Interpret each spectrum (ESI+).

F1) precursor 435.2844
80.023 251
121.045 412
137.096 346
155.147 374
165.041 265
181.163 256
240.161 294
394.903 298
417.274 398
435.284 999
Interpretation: Ion formula probably C24H39N2O5+. A better scan would help confirm this. Retention 318 s.

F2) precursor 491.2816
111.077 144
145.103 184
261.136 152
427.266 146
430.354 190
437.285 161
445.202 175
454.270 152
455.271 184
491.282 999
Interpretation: Neutral losses: CH2O2 + H2O to 427.266. No formula scored well. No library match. Retention 279 s.

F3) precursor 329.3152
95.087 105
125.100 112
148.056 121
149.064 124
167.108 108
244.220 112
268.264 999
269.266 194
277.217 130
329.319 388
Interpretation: C19H41N2O2+; most likely C19H40N2O2 as [M+H]+. No structure assigned. Retention 327 s.

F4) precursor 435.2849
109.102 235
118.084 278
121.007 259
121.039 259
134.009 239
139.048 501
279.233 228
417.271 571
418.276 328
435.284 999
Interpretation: Ion formula probably C24H39N2O5+. A better scan would help confirm this. Retention 326 s.

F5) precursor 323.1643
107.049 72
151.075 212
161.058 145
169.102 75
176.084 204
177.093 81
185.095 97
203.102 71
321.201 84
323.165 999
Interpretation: Ion formula probably C21H23O3+. Retention 326 s.

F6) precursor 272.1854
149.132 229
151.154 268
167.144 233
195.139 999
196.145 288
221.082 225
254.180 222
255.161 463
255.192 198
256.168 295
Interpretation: Ion formula probably C14H26NO4+. A better scan would help confirm this. Retention 279 s.

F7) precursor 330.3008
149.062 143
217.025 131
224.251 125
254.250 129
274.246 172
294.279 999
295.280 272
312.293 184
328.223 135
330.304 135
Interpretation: Ion formula probably C19H40NO3+. Retention 316 s.

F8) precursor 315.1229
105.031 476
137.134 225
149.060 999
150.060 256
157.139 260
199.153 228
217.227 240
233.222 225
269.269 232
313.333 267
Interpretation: Tentatively Diethylene glycol dibenzoate, O=C(OCCOCCOC(=O)c1ccccc1)c1ccccc1 or a related isomer (C18H18O5, [M+H]+). Much of the strong signal is not assigned to this ion. Retention 337 s.

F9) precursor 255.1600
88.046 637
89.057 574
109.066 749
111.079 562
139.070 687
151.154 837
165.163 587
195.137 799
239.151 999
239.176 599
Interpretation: Neutral losses: C2H4O2 to 195.137. No formula scored well. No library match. Retention 276 s.

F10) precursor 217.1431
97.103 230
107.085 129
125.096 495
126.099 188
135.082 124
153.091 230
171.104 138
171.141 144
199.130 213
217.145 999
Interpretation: C11H21O4+; most likely C11H20O4 as [M+H]+. No structure assigned. Retention 265 s.

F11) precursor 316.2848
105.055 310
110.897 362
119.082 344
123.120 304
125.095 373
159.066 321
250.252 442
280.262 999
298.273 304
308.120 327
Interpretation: Ion formula C18H38NO3+; adduct and structure open. Much of the strong signal is not assigned to this ion. Retention 295 s.

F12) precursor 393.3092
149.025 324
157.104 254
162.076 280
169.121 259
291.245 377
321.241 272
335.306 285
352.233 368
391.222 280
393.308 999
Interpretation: Ion formula C21H42N2NaO3+; adduct and structure open. This ion alone may not settle the call. Retention 323 s.

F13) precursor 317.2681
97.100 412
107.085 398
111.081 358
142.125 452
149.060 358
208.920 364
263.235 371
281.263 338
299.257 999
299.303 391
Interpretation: Ion formula probably C18H37O4+. Much of the strong signal is not assigned to this ion. Retention 339 s.

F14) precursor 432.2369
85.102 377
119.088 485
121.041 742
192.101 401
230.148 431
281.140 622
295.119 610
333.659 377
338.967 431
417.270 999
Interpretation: Ion formula C24H34NO6+; adduct and structure open. A better scan would help confirm this. Retention 324 s.

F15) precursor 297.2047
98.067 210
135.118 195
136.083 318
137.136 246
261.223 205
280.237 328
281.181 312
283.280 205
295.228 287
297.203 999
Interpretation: Ion formula C15H30NaO4+; adduct and structure open. This ion alone may not settle the call. Much of the strong signal is not assigned to this ion. Retention 353 s.

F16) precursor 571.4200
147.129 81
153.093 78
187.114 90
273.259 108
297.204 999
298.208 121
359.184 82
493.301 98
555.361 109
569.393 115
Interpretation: A weak lead: MG 12:0, C15H30O4, [2M+Na]+. This ion alone may not settle the call. (p = 0.68). Retention 353 s.
Annotated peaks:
- 273.259: C20H33+

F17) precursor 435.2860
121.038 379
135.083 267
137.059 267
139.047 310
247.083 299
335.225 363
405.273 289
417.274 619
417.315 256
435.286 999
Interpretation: Ion formula probably C24H39N2O5+. A better scan would help confirm this. (p = 0.68). Retention 332 s.
Annotated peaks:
- 435.286: C24H39N2O5+ precursor
- 417.274: C24H37N2O4+ loss of H2O
- 405.273: C23H37N2O4+ loss of CH2O
- 137.059: C8H9O2+

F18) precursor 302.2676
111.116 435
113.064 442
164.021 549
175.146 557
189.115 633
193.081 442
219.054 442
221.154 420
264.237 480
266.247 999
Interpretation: Ion formula probably C17H36NO3+. A better scan would help confirm this. Much of the strong signal is not assigned to this ion. Retention 283 s.

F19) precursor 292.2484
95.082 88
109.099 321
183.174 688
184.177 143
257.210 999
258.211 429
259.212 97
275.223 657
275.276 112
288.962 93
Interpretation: A weak lead: MG 12:0, C15H30O4, [M+NH4]+. (p = 0.62). Retention 360 s.
Annotated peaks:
- 275.223: C15H31O4+ loss of NH3
- 257.210: C15H29O3+ loss of H2O + NH3
- 183.174: C12H23O+

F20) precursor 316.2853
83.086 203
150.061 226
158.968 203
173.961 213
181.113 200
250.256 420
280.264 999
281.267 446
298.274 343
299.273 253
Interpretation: Ion formula C18H38NO3+; adduct and structure open. Much of the strong signal is not assigned to this ion. Retention 297 s.

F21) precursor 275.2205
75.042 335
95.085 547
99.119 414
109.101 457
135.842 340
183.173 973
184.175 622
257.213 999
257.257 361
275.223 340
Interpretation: A weak lead: MG 12:0, C15H30O4, [M+H]+. Much of the strong signal is not assigned to this ion. Retention 358 s.

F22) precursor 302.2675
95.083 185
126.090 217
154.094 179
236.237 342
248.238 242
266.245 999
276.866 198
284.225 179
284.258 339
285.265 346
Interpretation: Ion formula probably C17H36NO3+. Retention 280 s.

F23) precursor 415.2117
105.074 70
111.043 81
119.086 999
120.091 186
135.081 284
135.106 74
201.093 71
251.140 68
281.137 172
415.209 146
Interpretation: C22H32NaO6+; most likely C22H32O6 as [M+Na]+. No structure assigned. (p = 0.78). Retention 322 s.
Candidates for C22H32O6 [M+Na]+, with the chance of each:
- CC(=O)OCC(=CC(=O)O)CCC1C(C=O)=CC(O)C2C(C)(C)CCCC12C (0.32)
- none of these (0.68)
Annotated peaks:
- 415.209: C22H32NaO6+ precursor
- 251.140: C16H20NaO+
- 135.081: C9H11O+
- 119.086: C9H11+
- 111.043: C6H7O2+

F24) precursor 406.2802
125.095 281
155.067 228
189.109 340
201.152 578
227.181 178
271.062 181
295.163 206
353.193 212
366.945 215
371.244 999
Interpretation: Ion formula C20H40NO7+; adduct and structure open. A better scan would help confirm this. Retention 343 s.

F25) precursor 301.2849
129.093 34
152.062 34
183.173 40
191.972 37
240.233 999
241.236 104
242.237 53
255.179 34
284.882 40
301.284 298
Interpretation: C17H37N2O2+; most likely C17H36N2O2 as [M+H]+. No structure assigned. A better scan would help confirm this. (p = 0.78). Retention 289 s.
Candidates, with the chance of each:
- lauramidopropyl dimethylamine oxide, CCCCCCCCCCCC(=O)NCCC[N+](C)(C)[O-] as [M+H]+ (0.23)
- N-[3-(2-aminoethoxy)propyl]dodecanamide, CCCCCCCCCCCC(=O)NCCCOCCN as [M+H]+ (0.06)
- 3-(dodecanoylamino)propyl-hydroxy-dimethylazanium, CCCCCCCCCCCC(=O)NCCC[N+](C)(C)O as [M]+ (0.05)
- N-[3-(1-hydroxyethylamino)propyl]dodecanamide, CCCCCCCCCCCC(=O)NCCCNC(C)O as [M+H]+ (0.04)
- N-[3-(2-hydroxyethylamino)propyl]dodecanamide, CCCCCCCCCCCC(=O)NCCCNCCO as [M+H]+ (0.04)
- none of these (0.58)
Annotated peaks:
- 301.284: C17H37N2O2+ precursor
- 240.233: C15H30NO+ loss of C2H7NO

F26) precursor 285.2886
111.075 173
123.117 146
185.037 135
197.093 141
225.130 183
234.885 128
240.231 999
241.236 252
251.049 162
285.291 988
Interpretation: Ion formula C17H37N2O+; adduct and structure open. A better scan would help confirm this. Retention 291 s.

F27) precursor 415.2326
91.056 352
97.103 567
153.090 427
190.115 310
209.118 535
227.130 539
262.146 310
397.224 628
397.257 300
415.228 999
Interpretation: Ion formula probably C21H35O8+. This ion alone may not settle the call. Retention 268 s.

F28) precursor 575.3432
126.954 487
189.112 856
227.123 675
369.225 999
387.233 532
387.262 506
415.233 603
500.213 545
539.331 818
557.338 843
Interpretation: Ion formula C29H51O11+; adduct and structure open. A better scan would help confirm this. Much of the strong signal is not assigned to this ion. Retention 318 s.

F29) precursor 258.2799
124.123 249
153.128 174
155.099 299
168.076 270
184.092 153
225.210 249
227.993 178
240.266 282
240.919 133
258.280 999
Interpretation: Ion formula probably C16H36NO+. A better scan would help confirm this. Retention 351 s.

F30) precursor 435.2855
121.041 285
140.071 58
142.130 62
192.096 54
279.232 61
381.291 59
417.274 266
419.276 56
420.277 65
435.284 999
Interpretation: Ion formula probably C24H39N2O5+. Retention 325 s.

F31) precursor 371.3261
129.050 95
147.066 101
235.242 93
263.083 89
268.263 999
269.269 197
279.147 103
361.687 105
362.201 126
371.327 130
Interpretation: Ion formula probably C21H43N2O3+. A better scan would help confirm this. (p = 0.81). Retention 326 s.
Annotated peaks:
- 371.327: C21H43N2O3+ precursor
- 268.263: C17H34NO+
- 235.242: C17H31+

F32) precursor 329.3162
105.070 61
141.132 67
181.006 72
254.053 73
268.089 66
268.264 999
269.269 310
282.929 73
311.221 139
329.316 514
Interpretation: Ion formula probably C19H41N2O2+. (p = 0.54). Retention 328 s.
Candidates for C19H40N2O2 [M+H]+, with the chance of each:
- N,N-dimethyl-3-(tetradecanoylamino)propan-1-amine oxide, CCCCCCCCCCCCCC(=O)NCCC[N+](C)(C)[O-] (0.14)
- none of these (0.86)
Annotated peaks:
- 329.316: C19H41N2O2+ precursor
- 268.264: C17H34NO+ loss of C2H7NO
- 105.070: C8H9+

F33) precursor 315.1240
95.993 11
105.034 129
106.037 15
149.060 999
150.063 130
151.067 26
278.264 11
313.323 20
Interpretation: [M+H]+ of C18H18O5, probably Diethylene glycol dibenzoate, O=C(OCCOCCOC(=O)c1ccccc1)c1ccccc1. (p = 0.84). Retention 336 s.
Candidates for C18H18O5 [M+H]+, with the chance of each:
- Diethylene glycol dibenzoate, O=C(OCCOCCOC(=O)c1ccccc1)c1ccccc1 (0.84)
- none of these (0.16)
Annotated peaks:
- 149.060: C9H9O2+ (piece *CCOC(=O)c1ccccc1)
- 105.034: C7H5O+ benzoyl

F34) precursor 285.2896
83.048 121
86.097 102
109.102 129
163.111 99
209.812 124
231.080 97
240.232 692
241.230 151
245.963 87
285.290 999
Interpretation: C17H37N2O+; most likely C17H36N2O as [M+H]+. No structure assigned. (p = 0.80). Retention 290 s.
Candidates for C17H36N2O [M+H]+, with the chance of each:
- N-[3-(Dimethylamino)propyl]dodecanamide, CCCCCCCCCCCC(=O)NCCCN(C)C (0.17)
- none of these (0.83)
Annotated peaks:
- 285.290: C17H37N2O+ precursor
- 240.232: C15H30NO+ loss of C2H7N
- 109.102: C8H13+
- 86.097: C5H12N+
- 83.048: C5H7O+

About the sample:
Organism or sample type: Homo sapiens
Acquired on: maXis
Study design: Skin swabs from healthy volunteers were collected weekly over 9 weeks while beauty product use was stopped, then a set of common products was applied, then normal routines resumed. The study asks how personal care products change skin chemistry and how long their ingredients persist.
Method: C18 positive ESI, maXis Q-TOF
Material: skin swab, Arm
Treatment: common beauty products applied
Time: week 5.5
Clinical group: healthy
Study: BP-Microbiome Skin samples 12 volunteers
